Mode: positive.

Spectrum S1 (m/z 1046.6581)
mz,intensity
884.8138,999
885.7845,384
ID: Best ion formula, uncertain: C52H97NNaO18+. This scan alone may not settle the call. RT = 49.1 min

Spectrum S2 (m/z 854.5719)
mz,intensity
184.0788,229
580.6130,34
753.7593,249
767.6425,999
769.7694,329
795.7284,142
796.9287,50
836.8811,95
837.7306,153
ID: Best ion formula, uncertain: C50H81NO8P+. Much of the strong signal is not assigned to this ion. RT = 48.7 min

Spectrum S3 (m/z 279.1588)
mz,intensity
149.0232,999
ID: Tentatively Dibutyl phthalate, CCCCOC(=O)c1ccccc1C(=O)OCCCC or a related isomer (C16H22O4, [M+H]+). Class: Benzene and substituted derivatives. Confidence 0.52. RT = 48.6 min.
Structure candidates for C16H22O4 [M+H]+, most likely first: Dibutyl phthalate, CCCCOC(=O)c1ccccc1C(=O)OCCCC (52%) | Diisobutyl phthalate, CC(C)COC(=O)c1ccccc1C(=O)OCC(C)C (7%) | MEHP, CCCCC(CC)COC(=O)c1ccccc1C(=O)O (5%) | something else (36%)

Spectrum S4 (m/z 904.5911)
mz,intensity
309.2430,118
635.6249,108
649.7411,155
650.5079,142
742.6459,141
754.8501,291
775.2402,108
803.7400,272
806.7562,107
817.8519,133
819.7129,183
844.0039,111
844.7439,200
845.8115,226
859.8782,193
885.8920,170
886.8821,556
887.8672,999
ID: Fragments: 650.5079 C35H73NO7P+, 309.2430 C19H33O3+. Best ion formula, uncertain: C47H87NO13P+. Much of the strong signal is not assigned to this ion. RT = 49.4 min

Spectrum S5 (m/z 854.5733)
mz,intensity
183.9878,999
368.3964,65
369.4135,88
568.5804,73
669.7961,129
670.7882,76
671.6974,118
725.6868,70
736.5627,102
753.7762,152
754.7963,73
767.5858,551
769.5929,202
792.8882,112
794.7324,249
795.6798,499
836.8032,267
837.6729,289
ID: Best ion formula, uncertain: C50H81NO8P+. This scan alone may not settle the call. RT = 49.9 min

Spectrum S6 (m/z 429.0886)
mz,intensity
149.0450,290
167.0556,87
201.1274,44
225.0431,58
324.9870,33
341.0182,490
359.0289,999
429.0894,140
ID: Likely siloxane background ion. Confidence 0.95. RT = 49.5 min

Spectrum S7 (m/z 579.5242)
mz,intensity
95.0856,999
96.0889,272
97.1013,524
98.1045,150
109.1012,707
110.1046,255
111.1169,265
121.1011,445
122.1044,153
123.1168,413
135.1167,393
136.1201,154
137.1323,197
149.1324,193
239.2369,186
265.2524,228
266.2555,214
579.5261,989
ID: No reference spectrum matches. No formula scored well. By mass alone: 111.1169 C8H15+, 97.1013 C7H13+. RT = 49.2 min

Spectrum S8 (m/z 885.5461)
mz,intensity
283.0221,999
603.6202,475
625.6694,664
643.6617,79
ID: Composition C45H83NaO13P+; not identified further. This scan alone may not settle the call. RT = 49.7 min

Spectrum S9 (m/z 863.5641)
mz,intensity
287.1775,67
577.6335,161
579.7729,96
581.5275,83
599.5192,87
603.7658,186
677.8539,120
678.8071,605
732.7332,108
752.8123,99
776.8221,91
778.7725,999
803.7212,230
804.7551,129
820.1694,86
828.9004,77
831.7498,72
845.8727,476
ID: Composition C45H84O13P+; not identified further. This ion alone may not settle the call. Much of the strong signal is not assigned to this ion. RT = 49.7 min

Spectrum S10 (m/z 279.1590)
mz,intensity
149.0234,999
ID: Tentatively Dibutyl phthalate, CCCCOC(=O)c1ccccc1C(=O)OCCCC or a related isomer (C16H22O4, [M+H]+). Class: Benzene and substituted derivatives. Confidence 0.51. RT = 49.9 min.
Structure candidates for C16H22O4 [M+H]+, most likely first: Dibutyl phthalate, CCCCOC(=O)c1ccccc1C(=O)OCCCC (51%) | Diisobutyl phthalate, CC(C)COC(=O)c1ccccc1C(=O)OCC(C)C (7%) | MEHP, CCCCC(CC)COC(=O)c1ccccc1C(=O)O (5%) | something else (37%)

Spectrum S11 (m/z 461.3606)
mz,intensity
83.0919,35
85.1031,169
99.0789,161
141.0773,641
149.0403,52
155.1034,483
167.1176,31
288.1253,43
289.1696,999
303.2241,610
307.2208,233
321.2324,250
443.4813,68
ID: Best ion formula, uncertain: C29H49O4+. This scan alone may not settle the call. Much of the strong signal is not assigned to this ion. RT = 49.0 min

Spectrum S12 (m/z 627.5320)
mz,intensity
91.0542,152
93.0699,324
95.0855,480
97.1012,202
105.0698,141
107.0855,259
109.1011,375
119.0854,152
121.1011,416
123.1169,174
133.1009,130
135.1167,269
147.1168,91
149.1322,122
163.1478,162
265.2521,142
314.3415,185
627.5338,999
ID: Best ion formula, uncertain: C41H71O4+. RT = 48.9 min

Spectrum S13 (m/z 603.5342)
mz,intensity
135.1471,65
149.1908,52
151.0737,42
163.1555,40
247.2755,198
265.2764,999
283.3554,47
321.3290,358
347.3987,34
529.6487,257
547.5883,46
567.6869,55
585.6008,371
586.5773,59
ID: Best ion formula, uncertain: C39H71O4+. Much of the strong signal is not assigned to this ion. RT = 49.4 min

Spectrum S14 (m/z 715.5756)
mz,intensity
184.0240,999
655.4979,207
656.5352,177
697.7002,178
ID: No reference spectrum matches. Formula candidates: C40H80N2O6P+ (score 0.13, explains 73%). RT = 49.4 min

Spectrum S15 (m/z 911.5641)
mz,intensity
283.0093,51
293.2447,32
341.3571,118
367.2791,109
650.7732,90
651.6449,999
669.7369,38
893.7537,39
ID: C49H84O13P+; most likely C49H83O13P as [M+H]+. No structure assigned. Class: Glycerophospholipids. This scan alone may not settle the call. Confidence 0.87. RT = 49.7 min

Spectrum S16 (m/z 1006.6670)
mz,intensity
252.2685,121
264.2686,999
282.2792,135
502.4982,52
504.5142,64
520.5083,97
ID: Fragment formulas: 282.2792 C18H36NO+, 264.2686 C18H34N+, 252.2685 C17H34N+. Tentatively iGb3Cer d18:1/16:0, CCCCCCCCCCCCCC=CC(O)C(COC1OC(CO)C(OC2OC(CO)C(O)C(OC3OC(CO)C(O)C(O)C3O)C2O)C(O)C1O)NC(=O)CCCCCCCCCCCCCCC or a related isomer (C52H97NO18, [M+H-H2O]+). Class: Sphingolipids. Confidence 0.53. RT = 49.3 min.
Structure candidates for C52H97NO18 [M+H-H2O]+, most likely first: CCCCCCCCCCCCCC=CC(O)C(COC1OC(CO)C(OC2OC(CO)C(OC3OC(CO)C(O)C(O)C3O)C(O)C2O)C(O)C1O)NC(=O)CCCCCCCCCCCCCCC (24%) | iGb3Cer d18:1/16:0, CCCCCCCCCCCCCC=CC(O)C(COC1OC(CO)C(OC2OC(CO)C(O)C(OC3OC(CO)C(O)C(O)C3O)C2O)C(O)C1O)NC(=O)CCCCCCCCCCCCCCC (6%) | CCCCCCCCCCCCCC=CC(O)C(COC1OC(COC2OC(COC3OC(CO)C(O)C(O)C3O)C(O)C(O)C2O)C(O)C(O)C1O)NC(=O)CCCCCCCCCCCCCCC (4%) | something else (66%)

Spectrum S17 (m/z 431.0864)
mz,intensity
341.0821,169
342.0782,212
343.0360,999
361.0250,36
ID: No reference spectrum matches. Formula candidates: C15H19N4O9S+ (score 0.09, explains 82%). RT = 49.6 min

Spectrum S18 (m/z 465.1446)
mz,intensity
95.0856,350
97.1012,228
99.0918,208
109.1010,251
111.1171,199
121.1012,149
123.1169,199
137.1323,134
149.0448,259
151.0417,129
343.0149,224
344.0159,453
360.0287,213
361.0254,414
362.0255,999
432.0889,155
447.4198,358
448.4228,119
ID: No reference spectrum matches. No formula scored well. By mass alone: 111.1171 C8H15+, 99.0918 C5H11N2+, 97.1012 C7H13+. RT = 49.6 min

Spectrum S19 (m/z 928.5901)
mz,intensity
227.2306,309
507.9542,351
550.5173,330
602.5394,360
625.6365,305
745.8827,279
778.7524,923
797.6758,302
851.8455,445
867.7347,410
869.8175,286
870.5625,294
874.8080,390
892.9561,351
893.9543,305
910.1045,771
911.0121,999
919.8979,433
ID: Best ion formula, uncertain: C49H87NO13P+. This scan alone may not settle the call. Much of the strong signal is not assigned to this ion. RT = 49.6 min

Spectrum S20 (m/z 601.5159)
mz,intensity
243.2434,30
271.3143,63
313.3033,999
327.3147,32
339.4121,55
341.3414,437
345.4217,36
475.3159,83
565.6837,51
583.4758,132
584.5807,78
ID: Best ion formula, uncertain: C39H69O4+. This scan alone may not settle the call. Much of the strong signal is not assigned to this ion. RT = 48.9 min

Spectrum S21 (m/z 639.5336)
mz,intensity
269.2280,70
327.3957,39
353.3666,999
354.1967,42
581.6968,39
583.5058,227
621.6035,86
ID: Composition C42H71O4+; not identified further. This scan alone may not settle the call. Much of the strong signal is not assigned to this ion. RT = 48.7 min

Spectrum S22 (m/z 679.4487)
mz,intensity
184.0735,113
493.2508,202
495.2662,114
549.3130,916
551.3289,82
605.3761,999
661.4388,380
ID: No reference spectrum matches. Formula candidates: C37H63N2O9+ (score 0.15, explains 100%); C44H59N2O4+ (score 0.10, explains 97%). Losses from the precursor: H2O to 661.4388. RT = 49.8 min

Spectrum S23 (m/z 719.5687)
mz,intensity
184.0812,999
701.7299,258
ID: Best ion formula, uncertain: C39H80N2O7P+. This scan alone may not settle the call. RT = 48.6 min

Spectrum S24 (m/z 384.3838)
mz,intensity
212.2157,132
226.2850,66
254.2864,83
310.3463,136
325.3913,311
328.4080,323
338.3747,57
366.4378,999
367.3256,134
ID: Peaks explained: 310.3463 C21H44N+, 254.2864 C17H36N+. Best ion formula, uncertain: C24H50NO2+. RT = 49.9 min

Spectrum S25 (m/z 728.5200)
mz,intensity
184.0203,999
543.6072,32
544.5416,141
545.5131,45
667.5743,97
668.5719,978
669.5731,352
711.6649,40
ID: Best ion formula, uncertain: C40H75NO8P+. This scan alone may not settle the call. Much of the strong signal is not assigned to this ion. RT = 48.7 min

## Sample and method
Source: Homo sapiens
Instrument: LTQ Orbitrap Velos
Run details: material: primary lung fibroblasts; method: lipidomics LC-MS/MS, HSST3 column, positive mode; time: 48 h; treatment: mock infection (control)
Project: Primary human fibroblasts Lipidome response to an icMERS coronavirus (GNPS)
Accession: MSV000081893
